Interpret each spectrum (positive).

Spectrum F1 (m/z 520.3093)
pk 126.0228 74 <C2H8NO3S+>
pk 131.0846 39 <C10H11+>
pk 145.1013 55 <C11H13+>
pk 155.0869 32
pk 157.1009 100 <C12H13+>
pk 159.1166 49 <C12H15+>
pk 169.0999 25
pk 171.1151 29
pk 173.1326 31 <C13H17+>
pk 183.1165 28 <C14H15+>
pk 184.0747 21
pk 185.1321 26 <C14H17+>
pk 197.1329 49 <C15H17+>
pk 209.1340 31
pk 211.1479 38 <C16H19+>
pk 222.0815 20
pk 223.1480 40 <C17H19+>
pk 225.1637 47 <C17H21+>
pk 239.1786 29 <C18H23+>
pk 250.1116 56 <C10H20NO4S+>
pk 251.1794 66 <C19H23+>
pk 252.1852 23
pk 253.1941 35 <C19H25+>
pk 279.2121 21
pk 377.2824 91 <C27H37O+ (loss of C2H9NO4S)>
pk 378.2899 19
pk 502.2983 72 <C29H44NO4S+ (loss of H2O)>
pk 503.3019 20
Annotation: Ion formula C29H46NO5S+; adduct and structure open. A better scan would help confirm this. RT 5.1 min.

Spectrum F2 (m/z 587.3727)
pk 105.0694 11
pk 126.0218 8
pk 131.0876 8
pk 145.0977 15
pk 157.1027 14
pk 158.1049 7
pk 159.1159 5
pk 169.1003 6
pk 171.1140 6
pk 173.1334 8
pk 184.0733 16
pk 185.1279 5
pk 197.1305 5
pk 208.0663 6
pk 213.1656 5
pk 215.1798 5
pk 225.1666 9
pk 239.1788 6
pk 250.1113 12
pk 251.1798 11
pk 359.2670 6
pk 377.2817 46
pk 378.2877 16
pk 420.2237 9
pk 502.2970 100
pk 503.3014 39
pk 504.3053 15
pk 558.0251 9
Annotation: Fragments with one fitting formula: 145.0977 C6H13N2O2+, 105.0694 C8H9+. RT 5.1 min.

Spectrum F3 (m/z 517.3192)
pk 133.1012 4
pk 145.1007 6 <C11H13+>
pk 147.1170 5 <C11H15+>
pk 159.1171 6 <C12H15+>
pk 161.1328 4
pk 173.1321 4 <C13H17+>
pk 187.1484 4
pk 199.1490 7 <C15H19+>
pk 201.1630 4
pk 213.1629 15 <C16H21+>
pk 214.1666 4
pk 215.1787 7 <C16H23+>
pk 227.1797 8 <C17H23+>
pk 241.1945 8 <C18H25+>
pk 253.1945 5 <C19H25+>
pk 254.2015 4
pk 255.2108 12 <C19H27+>
pk 355.1947 5 <C19H31O4S+ (loss of C8H18O3)>
pk 365.3198 31
pk 366.3226 10
pk 369.2086 5 <C20H33O4S+ (loss of C7H16O3)>
pk 381.2082 4
pk 383.3297 28
pk 384.3346 7
pk 463.2873 100 <C27H43O4S+ (loss of 3 H2O)>
pk 464.2903 29
pk 465.2908 8
pk 481.2962 5
Annotation: Likely formula C27H48O7S ([M+H]+, ion C27H49O7S+). Class: Steroids and steroid derivatives. RT 5.2 min.
Possible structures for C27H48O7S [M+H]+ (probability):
- CC(CCCC(C)C1CCC2C3C(O)CC4CC(O)CCC4(C)C3CC(O)C12C)COS(=O)(=O)O (in silico) (13%)
- other (87%)

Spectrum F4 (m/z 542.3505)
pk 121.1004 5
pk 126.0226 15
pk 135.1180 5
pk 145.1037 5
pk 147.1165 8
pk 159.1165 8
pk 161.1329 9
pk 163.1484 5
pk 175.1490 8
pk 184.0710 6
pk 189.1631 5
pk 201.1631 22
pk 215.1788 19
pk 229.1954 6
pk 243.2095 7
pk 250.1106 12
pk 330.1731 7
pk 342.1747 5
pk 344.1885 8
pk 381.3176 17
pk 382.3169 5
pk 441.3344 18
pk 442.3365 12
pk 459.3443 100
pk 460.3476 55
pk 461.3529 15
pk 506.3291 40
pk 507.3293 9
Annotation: Tentative composition C29H52NO6S+. RT 5.2 min.

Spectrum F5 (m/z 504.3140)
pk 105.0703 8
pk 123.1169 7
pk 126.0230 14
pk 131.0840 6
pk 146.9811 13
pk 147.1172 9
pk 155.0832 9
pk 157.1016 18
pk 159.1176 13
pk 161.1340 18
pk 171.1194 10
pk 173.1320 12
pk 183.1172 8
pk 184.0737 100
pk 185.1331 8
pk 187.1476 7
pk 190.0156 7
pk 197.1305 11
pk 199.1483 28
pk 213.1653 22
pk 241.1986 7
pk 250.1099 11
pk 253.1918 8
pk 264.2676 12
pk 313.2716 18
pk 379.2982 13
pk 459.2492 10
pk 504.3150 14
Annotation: Fragments with one fitting formula: 173.1320 C13H17+, 157.1016 C12H13+, 147.1172 C11H15+, 123.1169 C9H15+, 105.0703 C8H9+. RT 5.7 min.

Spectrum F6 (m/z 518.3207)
pk 104.1084 8
pk 109.1015 4
pk 111.1188 4
pk 124.9989 3
pk 146.9824 88 <C2H5NaO4P+>
pk 164.9908 4
pk 184.0734 66
pk 239.2354 4
pk 240.0970 3
pk 257.2469 4
pk 258.1117 3
pk 313.2736 100 <C19H37O3+>
pk 314.2767 18
pk 335.2573 3
pk 459.2470 42 <C21H41NaO7P+ (loss of C3H9N)>
pk 460.2544 6
pk 518.3188 9 <precursor>
Annotation: Likely the lipid LPC 16:0 (C24H50NO7P, [M+Na]+). RT 5.8 min.

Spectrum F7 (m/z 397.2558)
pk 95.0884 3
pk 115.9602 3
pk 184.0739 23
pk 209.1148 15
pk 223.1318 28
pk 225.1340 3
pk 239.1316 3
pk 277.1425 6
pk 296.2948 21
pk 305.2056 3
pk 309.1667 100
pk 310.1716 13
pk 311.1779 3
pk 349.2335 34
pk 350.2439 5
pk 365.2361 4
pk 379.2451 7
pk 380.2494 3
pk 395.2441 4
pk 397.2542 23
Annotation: No confident match or formula. RT 5.8 min.

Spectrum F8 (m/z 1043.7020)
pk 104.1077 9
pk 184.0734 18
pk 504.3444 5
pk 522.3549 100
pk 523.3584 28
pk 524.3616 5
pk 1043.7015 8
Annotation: Ion formula C52H105N2O14P2+; adduct and structure open. Some main peaks are unassigned, so the spectrum may be mixed. RT 6.0 min.

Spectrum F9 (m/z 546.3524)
pk 95.0832 5
pk 104.1086 8
pk 109.0997 7
pk 135.1167 7 <C10H15+>
pk 146.9819 100 <C2H5NaO4P+>
pk 184.0748 33
pk 201.0400 4
pk 202.0799 4
pk 240.0961 3
pk 256.0050 3
pk 261.1008 4
pk 261.2198 3
pk 271.1428 3
pk 285.2761 6
pk 311.0629 4
pk 339.2954 4
pk 341.3043 74 <C21H41O3+>
pk 342.3043 16
pk 343.3065 5
pk 400.1920 3
pk 476.3143 4
pk 479.3510 3
pk 485.2561 10
pk 487.2791 46 <C23H45NaO7P+ (loss of C3H9N)>
pk 488.2914 9
pk 489.2847 6
pk 494.0046 6
pk 546.3548 11 <precursor>
Annotation: Likely the lipid LPC 18:0 (C26H54NO7P, [M+Na]+). RT 6.3 min.

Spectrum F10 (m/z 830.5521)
pk 146.9840 3
pk 184.0734 100
pk 185.0774 5
pk 395.2737 3
pk 647.4836 47 <C37H68NaO7+ (loss of C5H14NO4P)>
pk 648.4928 18 <C33H72NNaO7P+ (loss of C9H10O4)>
pk 649.4986 3
pk 771.4781 37 <C39H73NaO11P+ (loss of C3H9N)>
pk 772.4787 16
pk 773.4899 4
pk 830.5499 23 <precursor>
Annotation: Tentative composition C42H82NNaO11P+. RT 6.7 min.

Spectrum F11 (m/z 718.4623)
pk 146.9814 18 <C2H5NaO4P+>
pk 184.0735 31
pk 403.1472 4
pk 481.3881 7
pk 535.3967 100 <C30H56NaO6+ (loss of C5H14NO4P)>
pk 536.4003 30
pk 537.4021 5
pk 659.3889 43 <C32H61NaO10P+ (loss of C3H9N)>
pk 660.3909 18
pk 661.3957 4
pk 718.4616 20 <precursor>
Annotation: Tentatively CCCCCCCCCCCCCCCC(=O)OCC(COP(=O)(O)OCC[N+](C)(C)C)OC(=O)CCCCCCCC(OC)OC or a related isomer (C35H70NO10P, [M+Na]+). Class: Glycerophospholipids. RT 7.1 min.
Possible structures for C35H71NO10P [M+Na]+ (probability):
- CCCCCCCCCCCCCCCC(=O)OCC(COP(=O)(O)OCC[N+](C)(C)C)OC(=O)CCCCCCCC(OC)OC (55%)
- other (45%)

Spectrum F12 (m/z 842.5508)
pk 184.0733 100
pk 185.0767 7
pk 659.4850 39
pk 660.4886 14
pk 661.4993 25 <C38H70NaO7+ (loss of C5H12NO4P)>
pk 662.5050 7
pk 783.4780 23 <C40H73NaO11P+ (loss of C3H9N)>
pk 784.4835 10
pk 785.4915 19 <C40H75NaO11P+ (loss of C3H7N)>
pk 786.4952 6
pk 842.5546 13 <precursor>
Annotation: Tentative composition C43H82NNaO11P+. Class: Glycerophospholipids. RT 7.4 min.

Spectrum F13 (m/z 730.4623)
pk 146.9818 12 <C2H5NaO4P+>
pk 184.0737 32
pk 203.1284 3
pk 387.1133 4
pk 525.4119 7 <C29H58NaO6+>
pk 547.3964 100 <C31H56NaO6+ (loss of C5H14NO4P)>
pk 548.3999 30
pk 549.4090 13
pk 671.3904 45 <C33H61NaO10P+ (loss of C3H9N)>
pk 672.3940 19
pk 673.4037 8 <C33H63NaO10P+ (loss of C3H7N)>
pk 730.4651 14 <precursor>
Annotation: A weak lead: PC 28:1;O2, C36H70NO10P, [M+Na]+. RT 7.5 min.

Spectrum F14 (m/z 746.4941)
pk 146.9820 17 <C2H5NaO4P+>
pk 184.0736 82
pk 185.0754 8
pk 403.1503 5
pk 509.4190 8
pk 531.4085 5
pk 561.4105 3
pk 563.4285 100
pk 564.4331 31
pk 565.4336 7
pk 687.4232 58 <C34H65NaO10P+ (loss of C3H9N)>
pk 688.4269 20
pk 689.4222 5
pk 746.4932 22 <precursor>
Annotation: Tentative composition C37H74NNaO10P+. RT 7.6 min.
Possible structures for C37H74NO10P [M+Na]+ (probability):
- CCCCCCCCCCCCCCCCCC(=O)OCC(COP(=O)([O-])OCC[N+](C)(C)C)OC(=O)CCCCCCCC(OC)OC (in silico) (18%)
- other (82%)

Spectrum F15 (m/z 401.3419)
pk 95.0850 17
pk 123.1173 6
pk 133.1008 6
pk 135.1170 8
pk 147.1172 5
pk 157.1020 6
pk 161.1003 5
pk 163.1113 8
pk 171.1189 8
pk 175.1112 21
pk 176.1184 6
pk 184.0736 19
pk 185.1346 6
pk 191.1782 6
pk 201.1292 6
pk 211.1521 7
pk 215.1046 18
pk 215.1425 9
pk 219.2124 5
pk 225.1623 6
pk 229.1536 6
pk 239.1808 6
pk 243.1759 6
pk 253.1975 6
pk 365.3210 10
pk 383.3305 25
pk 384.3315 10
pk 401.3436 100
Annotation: Precursor loses H2O to 383.3305, 2 H2O to 365.3210. Fragments with one fitting formula: 147.1172 C11H15+, 135.1170 C10H15+, 133.1008 C10H13+, 123.1173 C9H15+, 95.0850 C7H11+. RT 7.9 min.

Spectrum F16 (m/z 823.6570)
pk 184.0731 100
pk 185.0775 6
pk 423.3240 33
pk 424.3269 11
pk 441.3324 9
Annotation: Not annotated. RT 8.0 min.

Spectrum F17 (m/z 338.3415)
pk 102.0918 4
pk 184.0706 4
pk 256.2644 100 <C16H34NO+ (loss of C6H10)>
pk 257.2698 15
pk 338.3394 12 <precursor>
Annotation: Ion formula C22H44NO+; adduct and structure open. A better scan would help confirm this. RT 8.1 min.
Possible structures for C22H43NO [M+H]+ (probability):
- N-cyclohexylhexadecanamide, CCCCCCCCCCCCCCCC(=O)NC1CCCCC1 (18%)
- other (82%)

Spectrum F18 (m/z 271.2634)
pk 95.0868 12
pk 97.0643 12 <C6H9O+ (loss of C11H26O)>
pk 97.1040 14
pk 103.0763 52 <C5H11O2+ (loss of C12H24)>
pk 107.0843 6
pk 109.1029 5
pk 111.0810 10 <C7H11O+ (loss of C10H24O)>
pk 117.0904 28 <C6H13O2+ (loss of C11H22)>
pk 121.1009 18 <C9H13+ (loss of C8H22O2)>
pk 123.1200 5
pk 125.1331 5 <C9H17+ (loss of C8H18O2)>
pk 131.1096 10
pk 135.1167 16 <C10H15+ (loss of C7H20O2)>
pk 145.1246 7
pk 148.0837 7
pk 149.1333 12 <C11H17+ (loss of C6H18O2)>
pk 163.1544 5
pk 182.1781 5
pk 187.1701 14 <C11H23O2+ (loss of C6H12)>
pk 201.1929 7
pk 211.1012 5
pk 220.2132 5
pk 254.2472 8
pk 271.2630 100 <precursor>
Annotation: Tentatively Methyl hexadecanoate, CCCCCCCCCCCCCCCC(=O)OC or a related isomer (C17H34O2, [M+H]+). A better scan would help confirm this. RT 8.3 min.
Possible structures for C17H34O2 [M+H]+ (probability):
- Methyl hexadecanoate, CCCCCCCCCCCCCCCC(=O)OC (54%)
- Ethyl pentadecanoate, CCCCCCCCCCCCCCC(=O)OCC (3%)
- other (43%)

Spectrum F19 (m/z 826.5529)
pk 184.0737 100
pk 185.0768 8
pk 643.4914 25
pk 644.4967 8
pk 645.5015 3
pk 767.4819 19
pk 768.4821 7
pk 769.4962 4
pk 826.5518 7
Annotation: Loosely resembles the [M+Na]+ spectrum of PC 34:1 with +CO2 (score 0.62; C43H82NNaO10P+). RT 8.4 min.

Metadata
Species named by the depositors: Chordata
Acquired on: maXis
Extract: methanol (100%)
Animal group: reptile
Material: feces (bile acid extract)
Health: no disease reported
Method: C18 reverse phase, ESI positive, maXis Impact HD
Data set: TEST Bile Acids
Tags: Bile Acids
MassIVE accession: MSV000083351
